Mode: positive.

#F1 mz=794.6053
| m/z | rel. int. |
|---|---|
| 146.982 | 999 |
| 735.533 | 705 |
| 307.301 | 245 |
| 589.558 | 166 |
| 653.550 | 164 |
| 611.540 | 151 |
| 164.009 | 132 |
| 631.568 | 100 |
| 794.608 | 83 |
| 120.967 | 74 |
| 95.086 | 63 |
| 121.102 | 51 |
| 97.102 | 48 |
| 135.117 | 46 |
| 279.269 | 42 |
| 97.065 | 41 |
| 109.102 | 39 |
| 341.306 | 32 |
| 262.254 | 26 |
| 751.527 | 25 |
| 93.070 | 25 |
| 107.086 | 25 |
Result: A weak lead: PC O-36:2, C44H86NO7P, [M+Na]+. RT = 1380 s.
Peak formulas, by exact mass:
95.086 C7H11+
97.065 C6H9O+
97.102 C7H13+
121.102 C9H13+
135.117 C10H15+
146.982 C2H5NaO4P+
164.009 C2H8NNaO4P+
279.269 C19H35O+
307.301 C21H39O+
589.558 C39H73O3+
735.533 C41H77NaO7P+
794.608 C44H86NNaO7P+ precursor

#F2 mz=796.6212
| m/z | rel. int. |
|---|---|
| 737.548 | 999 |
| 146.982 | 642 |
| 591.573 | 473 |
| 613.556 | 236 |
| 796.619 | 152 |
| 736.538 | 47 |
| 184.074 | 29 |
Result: Best ion formula, uncertain: C44H88NNaO7P+. Likely class: Glycerophospholipids. RT = 1381 s.
Peak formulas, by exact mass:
146.982 C2H5NaO4P+
737.548 C41H79NaO7P+
796.619 C44H88NNaO7P+ precursor

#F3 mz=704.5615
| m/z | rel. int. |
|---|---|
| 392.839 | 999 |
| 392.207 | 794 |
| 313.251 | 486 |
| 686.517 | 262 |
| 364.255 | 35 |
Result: Best ion formula, uncertain: C39H79NO7P+. Much of the strong signal is not assigned to this ion. RT = 1384 s

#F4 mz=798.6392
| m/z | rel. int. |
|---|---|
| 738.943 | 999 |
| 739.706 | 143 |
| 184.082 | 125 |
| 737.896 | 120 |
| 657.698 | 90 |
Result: Best ion formula, uncertain: C46H89NO7P+. This scan alone may not settle the call. Much of the strong signal is not assigned to this ion. RT = 1386 s

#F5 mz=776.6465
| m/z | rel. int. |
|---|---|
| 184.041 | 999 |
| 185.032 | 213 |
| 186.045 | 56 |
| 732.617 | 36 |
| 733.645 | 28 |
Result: Best ion formula, uncertain: C44H89NO7P+. The selected precursor is its M+2 isotope peak. RT = 1391 s

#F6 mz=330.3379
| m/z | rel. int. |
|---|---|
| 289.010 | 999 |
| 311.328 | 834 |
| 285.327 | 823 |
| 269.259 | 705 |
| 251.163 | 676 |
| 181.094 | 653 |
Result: Best ion formula, uncertain: C20H44NO2+. Much of the strong signal is not assigned to this ion. RT = 1394 s

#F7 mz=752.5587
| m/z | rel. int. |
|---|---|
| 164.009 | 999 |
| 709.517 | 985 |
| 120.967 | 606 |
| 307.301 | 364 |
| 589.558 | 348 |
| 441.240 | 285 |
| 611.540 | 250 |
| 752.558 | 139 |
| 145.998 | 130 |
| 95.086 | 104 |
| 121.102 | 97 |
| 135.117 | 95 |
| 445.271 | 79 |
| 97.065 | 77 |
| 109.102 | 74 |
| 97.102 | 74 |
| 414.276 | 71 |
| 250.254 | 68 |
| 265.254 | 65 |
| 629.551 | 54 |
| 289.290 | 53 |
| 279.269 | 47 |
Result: Best ion formula, uncertain: C41H80NNaO7P+. This scan alone may not settle the call. RT = 1395 s.
Peak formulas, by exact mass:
95.086 C7H11+
97.065 C6H9O+
97.102 C7H13+
109.102 C8H13+
121.102 C9H13+
135.117 C10H15+
145.998 C2H6NNaO3P+
164.009 C2H8NNaO4P+
250.254 C17H32N+
265.254 C18H33O+
279.269 C19H35O+
289.290 C21H37+
307.301 C21H39O+
414.276 C20H42NNaO4P+
441.240 C21H39NaO6P+
445.271 C21H43NaO6P+
589.558 C39H73O3+
611.540 C39H72NaO3+
629.551 C39H74NaO4+
709.517 C39H75NaO7P+
752.558 C41H80NNaO7P+ precursor

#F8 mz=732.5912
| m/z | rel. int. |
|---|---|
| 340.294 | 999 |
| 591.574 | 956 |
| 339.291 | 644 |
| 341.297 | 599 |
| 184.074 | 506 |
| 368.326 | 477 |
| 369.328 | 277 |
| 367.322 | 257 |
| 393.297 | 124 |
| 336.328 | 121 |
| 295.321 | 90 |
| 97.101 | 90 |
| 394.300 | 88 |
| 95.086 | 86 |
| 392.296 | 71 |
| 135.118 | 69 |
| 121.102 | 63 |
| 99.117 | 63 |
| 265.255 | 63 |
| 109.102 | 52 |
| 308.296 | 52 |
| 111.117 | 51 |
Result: Best ion formula, uncertain: C41H83NO7P+. Likely class: Glycerophospholipids. RT = 1397 s.
Peak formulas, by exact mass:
95.086 C7H11+
97.101 C7H13+
99.117 C7H15+
109.102 C8H13+
111.117 C8H15+
121.102 C9H13+
135.118 C10H15+
184.074 C5H15NO4P+
265.255 C18H33O+
308.296 C20H38NO+
336.328 C22H42NO+
339.291 C21H39O3+
367.322 C23H43O3+
392.296 C27H38NO+
591.574 C39H75O3+

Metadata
Source: Homo sapiens
MS platform: LTQ Orbitrap Velos
Preparation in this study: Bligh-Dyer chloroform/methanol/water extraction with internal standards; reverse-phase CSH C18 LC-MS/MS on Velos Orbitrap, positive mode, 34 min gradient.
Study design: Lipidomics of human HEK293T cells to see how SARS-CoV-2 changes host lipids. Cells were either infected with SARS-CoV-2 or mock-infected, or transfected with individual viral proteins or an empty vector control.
Strain: HEK293T
Material: cells
Time: 48 h
Treatment: viral protein NSP13 plasmid
Title: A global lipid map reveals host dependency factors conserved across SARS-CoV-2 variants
